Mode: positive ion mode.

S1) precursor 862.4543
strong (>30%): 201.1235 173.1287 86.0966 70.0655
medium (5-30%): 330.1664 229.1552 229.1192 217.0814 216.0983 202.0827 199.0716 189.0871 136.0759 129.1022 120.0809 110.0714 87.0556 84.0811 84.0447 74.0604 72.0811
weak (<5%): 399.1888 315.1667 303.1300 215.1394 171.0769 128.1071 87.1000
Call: Small ions: 87.0556 C3H7N2O+, 86.0966 C5H12N+, 84.0811 C5H10N+, 84.0447 C4H6NO+, 74.0604 C3H8NO+, 72.0811 C4H10N+, 70.0655 C4H8N+. No formula scored well. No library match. RT = 2.6 min

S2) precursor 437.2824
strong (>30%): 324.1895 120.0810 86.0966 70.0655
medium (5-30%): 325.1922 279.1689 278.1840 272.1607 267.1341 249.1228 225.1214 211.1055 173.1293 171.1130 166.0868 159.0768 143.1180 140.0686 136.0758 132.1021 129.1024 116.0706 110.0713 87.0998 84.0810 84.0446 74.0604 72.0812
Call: Small ions: 159.0768 C6H11N2O3+, 116.0706 C5H10NO2+, 110.0713 C5H8N3+, 86.0966 C5H12N+, 84.0810 C5H10N+, 84.0446 C4H6NO+, 74.0604 C3H8NO+, 72.0812 C4H10N+, 70.0655 C4H8N+. No formula scored well. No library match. RT = 2.5 min

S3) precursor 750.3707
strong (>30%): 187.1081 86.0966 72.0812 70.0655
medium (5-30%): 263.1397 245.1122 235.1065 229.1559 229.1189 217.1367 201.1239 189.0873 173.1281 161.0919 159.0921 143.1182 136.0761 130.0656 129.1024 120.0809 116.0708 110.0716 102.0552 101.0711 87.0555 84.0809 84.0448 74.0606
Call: Small ions: 161.0919 C6H13N2O3+, 159.0921 C10H11N2+, 136.0761 C8H10NO+, 130.0656 C9H8N+, 116.0708 C5H10NO2+, 102.0552 C4H8NO2+, 101.0711 C4H9N2O+, 87.0555 C3H7N2O+, 86.0966 C5H12N+, 84.0809 C5H10N+, 84.0448 C4H6NO+, 74.0606 C3H8NO+, 72.0812 C4H10N+, 70.0655 C4H8N+. No formula scored well. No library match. RT = 2.6 min

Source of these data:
Organism: Mus musculus
MS platform: Q Exactive
Preparation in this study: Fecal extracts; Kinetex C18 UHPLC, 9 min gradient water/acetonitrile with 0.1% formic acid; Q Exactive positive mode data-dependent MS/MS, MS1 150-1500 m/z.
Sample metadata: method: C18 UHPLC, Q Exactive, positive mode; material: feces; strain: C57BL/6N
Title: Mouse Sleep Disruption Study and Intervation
